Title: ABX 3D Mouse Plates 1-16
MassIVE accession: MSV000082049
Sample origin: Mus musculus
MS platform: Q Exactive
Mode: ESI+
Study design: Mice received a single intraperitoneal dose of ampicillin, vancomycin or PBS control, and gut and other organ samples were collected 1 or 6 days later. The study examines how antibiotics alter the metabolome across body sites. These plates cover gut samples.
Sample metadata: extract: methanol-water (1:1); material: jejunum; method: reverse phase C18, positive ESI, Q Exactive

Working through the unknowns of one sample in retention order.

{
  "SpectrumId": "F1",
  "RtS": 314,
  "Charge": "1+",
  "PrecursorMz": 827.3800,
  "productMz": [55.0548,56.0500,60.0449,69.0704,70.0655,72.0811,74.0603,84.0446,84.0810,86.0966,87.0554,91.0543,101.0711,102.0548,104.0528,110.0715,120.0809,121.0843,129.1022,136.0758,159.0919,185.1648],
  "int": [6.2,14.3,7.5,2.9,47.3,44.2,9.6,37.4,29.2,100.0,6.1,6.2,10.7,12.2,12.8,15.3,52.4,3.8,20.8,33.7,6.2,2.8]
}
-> Fragments with one fitting formula: 159.0919 C10H11N2+, 136.0758 C8H10NO+, 129.1022 C6H13N2O+, 120.0809 C8H10N+, 110.0715 C5H8N3+, 102.0548 C4H8NO2+, 101.0711 C4H9N2O+, 91.0543 C7H7+, 87.0554 C3H7N2O+, 86.0966 C5H12N+, 84.0810 C5H10N+, 84.0446 C4H6NO+, 74.0603 C3H8NO+, 72.0811 C4H10N+, 70.0655 C4H8N+, 60.0449 C2H6NO+, 56.0500 C3H6N+, 55.0548 C4H7+.

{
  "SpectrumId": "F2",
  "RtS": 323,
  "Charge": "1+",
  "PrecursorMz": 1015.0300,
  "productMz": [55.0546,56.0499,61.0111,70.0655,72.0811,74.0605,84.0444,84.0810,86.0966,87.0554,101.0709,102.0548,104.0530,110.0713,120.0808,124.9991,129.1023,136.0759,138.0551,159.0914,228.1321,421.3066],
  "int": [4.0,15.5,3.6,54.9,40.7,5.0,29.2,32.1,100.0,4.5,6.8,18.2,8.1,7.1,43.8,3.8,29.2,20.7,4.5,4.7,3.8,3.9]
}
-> Fragments with one fitting formula: 136.0759 C8H10NO+, 129.1023 C6H13N2O+, 120.0808 C8H10N+, 110.0713 C5H8N3+, 102.0548 C4H8NO2+, 101.0709 C4H9N2O+, 86.0966 C5H12N+, 84.0810 C5H10N+, 84.0444 C4H6NO+, 74.0605 C3H8NO+, 72.0811 C4H10N+, 70.0655 C4H8N+, 56.0499 C3H6N+.

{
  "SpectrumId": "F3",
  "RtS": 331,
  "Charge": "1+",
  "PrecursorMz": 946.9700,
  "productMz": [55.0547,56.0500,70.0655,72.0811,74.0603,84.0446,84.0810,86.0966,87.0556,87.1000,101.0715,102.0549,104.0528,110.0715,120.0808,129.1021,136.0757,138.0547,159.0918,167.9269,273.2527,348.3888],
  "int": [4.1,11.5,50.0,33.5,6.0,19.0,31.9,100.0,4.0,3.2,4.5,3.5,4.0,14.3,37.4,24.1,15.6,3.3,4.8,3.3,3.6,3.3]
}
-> Fragments with one fitting formula: 136.0757 C8H10NO+, 120.0808 C8H10N+, 110.0715 C5H8N3+, 86.0966 C5H12N+, 84.0810 C5H10N+, 84.0446 C4H6NO+, 74.0603 C3H8NO+, 72.0811 C4H10N+, 70.0655 C4H8N+, 56.0500 C3H6N+.

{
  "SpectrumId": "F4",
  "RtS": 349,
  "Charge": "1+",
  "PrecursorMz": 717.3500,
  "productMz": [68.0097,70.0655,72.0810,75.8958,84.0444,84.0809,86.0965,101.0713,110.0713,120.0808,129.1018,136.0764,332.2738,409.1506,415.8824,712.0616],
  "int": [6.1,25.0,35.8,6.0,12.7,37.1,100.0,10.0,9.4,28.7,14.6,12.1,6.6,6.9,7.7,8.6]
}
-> Fragments with one fitting formula: 136.0764 C8H10NO+, 120.0808 C8H10N+, 110.0713 C5H8N3+, 101.0713 C4H9N2O+, 86.0965 C5H12N+, 84.0809 C5H10N+, 84.0444 C4H6NO+, 72.0810 C4H10N+, 70.0655 C4H8N+.

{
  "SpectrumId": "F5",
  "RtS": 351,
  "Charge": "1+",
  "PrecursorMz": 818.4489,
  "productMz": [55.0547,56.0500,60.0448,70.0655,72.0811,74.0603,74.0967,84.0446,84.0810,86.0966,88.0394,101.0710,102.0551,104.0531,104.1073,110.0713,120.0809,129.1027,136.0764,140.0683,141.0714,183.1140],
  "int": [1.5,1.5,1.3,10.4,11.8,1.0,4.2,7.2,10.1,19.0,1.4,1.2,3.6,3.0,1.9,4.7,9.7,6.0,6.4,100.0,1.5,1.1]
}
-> Fragments with one fitting formula: 136.0764 C8H10NO+, 129.1027 C6H13N2O+, 120.0809 C8H10N+, 86.0966 C5H12N+, 84.0810 C5H10N+, 84.0446 C4H6NO+, 72.0811 C4H10N+, 70.0655 C4H8N+.

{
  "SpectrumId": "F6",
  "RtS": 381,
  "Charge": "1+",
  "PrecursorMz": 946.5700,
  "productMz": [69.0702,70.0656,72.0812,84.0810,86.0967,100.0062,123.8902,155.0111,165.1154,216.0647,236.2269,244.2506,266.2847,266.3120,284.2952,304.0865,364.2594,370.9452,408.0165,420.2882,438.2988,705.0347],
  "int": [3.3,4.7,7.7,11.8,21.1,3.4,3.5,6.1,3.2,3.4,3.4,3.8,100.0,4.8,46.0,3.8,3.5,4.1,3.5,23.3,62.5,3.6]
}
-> Fragments with one fitting formula: 86.0967 C5H12N+, 84.0810 C5H10N+, 72.0812 C4H10N+.

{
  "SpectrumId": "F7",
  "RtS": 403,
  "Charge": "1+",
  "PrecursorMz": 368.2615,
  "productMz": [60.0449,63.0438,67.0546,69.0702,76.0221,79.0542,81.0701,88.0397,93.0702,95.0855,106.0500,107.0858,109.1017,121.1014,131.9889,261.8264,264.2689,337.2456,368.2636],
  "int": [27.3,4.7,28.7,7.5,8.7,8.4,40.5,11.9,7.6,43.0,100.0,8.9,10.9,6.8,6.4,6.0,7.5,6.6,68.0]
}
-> C21H38NO2S+; most likely C21H37NO2S as [M+H]+. No structure assigned. A better scan would help confirm this.
Annotated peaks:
m/z 60.0449 C2H6NO+
m/z 63.0438 C2H7O2+
m/z 67.0546 C5H7+
m/z 69.0702 C5H9+
m/z 76.0221 C2H6NS+
m/z 79.0542 C6H7+
m/z 81.0701 C6H9+
m/z 88.0397 C3H6NO2+
m/z 93.0702 C7H9+
m/z 95.0855 C7H11+
m/z 107.0858 C8H11+
m/z 109.1017 C8H13+
m/z 121.1014 C9H13+
m/z 264.2689 C18H34N+ loss of C3H4O2S
m/z 368.2636 precursor
Ranked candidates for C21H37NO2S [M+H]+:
CCCCCC=CCC=CCCCCCCCC1NC(C(=O)O)CS1 (in silico) 18%
not listed 82%

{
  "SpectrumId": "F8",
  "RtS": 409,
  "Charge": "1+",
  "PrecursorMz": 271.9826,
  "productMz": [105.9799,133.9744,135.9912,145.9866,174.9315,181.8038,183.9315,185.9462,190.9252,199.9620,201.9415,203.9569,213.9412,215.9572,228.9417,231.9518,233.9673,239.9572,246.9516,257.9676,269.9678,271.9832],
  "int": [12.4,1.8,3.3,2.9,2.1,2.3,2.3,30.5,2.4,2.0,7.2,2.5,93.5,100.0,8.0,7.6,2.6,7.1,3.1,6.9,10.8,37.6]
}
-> Reads as inorganic or metal-containing ion.

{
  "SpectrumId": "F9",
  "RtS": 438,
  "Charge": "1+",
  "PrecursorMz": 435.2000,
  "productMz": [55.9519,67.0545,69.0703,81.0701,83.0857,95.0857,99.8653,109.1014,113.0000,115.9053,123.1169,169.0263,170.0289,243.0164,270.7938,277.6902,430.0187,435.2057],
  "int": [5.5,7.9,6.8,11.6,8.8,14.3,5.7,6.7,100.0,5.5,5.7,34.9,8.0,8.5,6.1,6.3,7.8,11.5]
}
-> Fragments with one fitting formula: 123.1169 C9H15+, 109.1014 C8H13+, 95.0857 C7H11+, 83.0857 C6H11+, 81.0701 C6H9+, 69.0703 C5H9+, 67.0545 C5H7+. Candidate ion formulas, none certain: C16H36O11P+ (69% of fragment height).

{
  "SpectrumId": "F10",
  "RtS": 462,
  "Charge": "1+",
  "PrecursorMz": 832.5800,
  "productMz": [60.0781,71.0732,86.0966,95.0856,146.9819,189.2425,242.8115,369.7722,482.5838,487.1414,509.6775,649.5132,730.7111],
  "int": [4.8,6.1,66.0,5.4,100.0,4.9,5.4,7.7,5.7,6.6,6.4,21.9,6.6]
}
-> Likely the lipid PC 38:4 (C46H84NO8P, [M+Na]+). Another ion of the same compound would help confirm this.
Annotated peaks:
m/z 86.0966 C5H12N+
m/z 95.0856 C7H11+
m/z 146.9819 C2H5NaO4P+

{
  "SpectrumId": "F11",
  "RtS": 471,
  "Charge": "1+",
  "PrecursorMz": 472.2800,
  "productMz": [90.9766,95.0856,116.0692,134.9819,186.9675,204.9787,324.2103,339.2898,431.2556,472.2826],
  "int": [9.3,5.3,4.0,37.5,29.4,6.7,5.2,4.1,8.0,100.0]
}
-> Best ion formula, uncertain: C22H44NNaO6P+. Another ion of the same compound would help confirm this.
Annotated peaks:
m/z 95.0856 C7H11+
m/z 134.9819 CH5NaO4P+
m/z 339.2898 C21H39O3+ loss of CH5NNaO3P
m/z 472.2826 precursor

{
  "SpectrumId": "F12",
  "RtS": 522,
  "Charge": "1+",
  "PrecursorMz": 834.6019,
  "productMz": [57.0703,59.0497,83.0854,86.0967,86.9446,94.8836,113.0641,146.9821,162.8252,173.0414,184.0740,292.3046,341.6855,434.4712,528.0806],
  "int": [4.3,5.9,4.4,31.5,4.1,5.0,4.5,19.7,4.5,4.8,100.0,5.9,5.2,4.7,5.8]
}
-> [M+H]+ of PC 40:6, C48H84NO8P. A better scan would help confirm this.
Annotated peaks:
m/z 57.0703 C4H9+
m/z 59.0497 C3H7O+
m/z 83.0854 C6H11+
m/z 86.0967 C5H12N+
m/z 184.0740 C5H15NO4P+
m/z 434.4712 C30H60N+

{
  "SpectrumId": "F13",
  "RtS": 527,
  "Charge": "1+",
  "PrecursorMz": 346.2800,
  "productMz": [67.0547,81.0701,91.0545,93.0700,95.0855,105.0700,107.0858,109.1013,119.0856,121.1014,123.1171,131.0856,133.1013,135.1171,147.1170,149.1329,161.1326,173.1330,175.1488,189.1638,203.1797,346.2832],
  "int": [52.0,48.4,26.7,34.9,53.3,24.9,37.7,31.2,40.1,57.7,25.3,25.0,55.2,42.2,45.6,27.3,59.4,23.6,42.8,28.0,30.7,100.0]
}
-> Fragments with one fitting formula: 135.1171 C10H15+, 133.1013 C10H13+, 131.0856 C10H11+, 123.1171 C9H15+, 121.1014 C9H13+, 119.0856 C9H11+, 109.1013 C8H13+, 107.0858 C8H11+, 105.0700 C8H9+, 95.0855 C7H11+, 93.0700 C7H9+, 91.0545 C7H7+, 81.0701 C6H9+, 67.0547 C5H7+.

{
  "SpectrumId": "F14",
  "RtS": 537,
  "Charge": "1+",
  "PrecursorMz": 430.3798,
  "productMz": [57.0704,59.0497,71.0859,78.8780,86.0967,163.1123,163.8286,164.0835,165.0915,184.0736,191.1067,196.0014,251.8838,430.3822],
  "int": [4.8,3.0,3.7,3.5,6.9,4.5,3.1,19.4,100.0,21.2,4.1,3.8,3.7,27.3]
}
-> Fragments with one fitting formula: 165.0915 C10H13O2+, 86.0967 C5H12N+.

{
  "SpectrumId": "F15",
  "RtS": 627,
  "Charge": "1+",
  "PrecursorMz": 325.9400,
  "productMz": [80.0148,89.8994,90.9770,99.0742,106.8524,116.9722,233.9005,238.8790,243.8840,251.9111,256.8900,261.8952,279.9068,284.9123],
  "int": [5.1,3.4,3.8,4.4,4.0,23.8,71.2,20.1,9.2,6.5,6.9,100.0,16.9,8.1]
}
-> Reads as inorganic or metal-containing ion.

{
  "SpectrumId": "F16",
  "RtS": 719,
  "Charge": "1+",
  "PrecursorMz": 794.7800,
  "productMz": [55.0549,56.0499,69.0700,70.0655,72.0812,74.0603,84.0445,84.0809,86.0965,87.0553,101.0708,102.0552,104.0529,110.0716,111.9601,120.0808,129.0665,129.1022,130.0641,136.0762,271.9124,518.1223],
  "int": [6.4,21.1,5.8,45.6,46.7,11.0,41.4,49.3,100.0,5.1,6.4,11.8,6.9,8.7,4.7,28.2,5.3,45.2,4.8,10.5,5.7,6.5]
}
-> Fragments with one fitting formula: 136.0762 C8H10NO+, 129.1022 C6H13N2O+, 120.0808 C8H10N+, 110.0716 C5H8N3+, 102.0552 C4H8NO2+, 101.0708 C4H9N2O+, 87.0553 C3H7N2O+, 86.0965 C5H12N+, 84.0809 C5H10N+, 84.0445 C4H6NO+, 74.0603 C3H8NO+, 72.0812 C4H10N+, 70.0655 C4H8N+, 69.0700 C5H9+, 56.0499 C3H6N+, 55.0549 C4H7+.
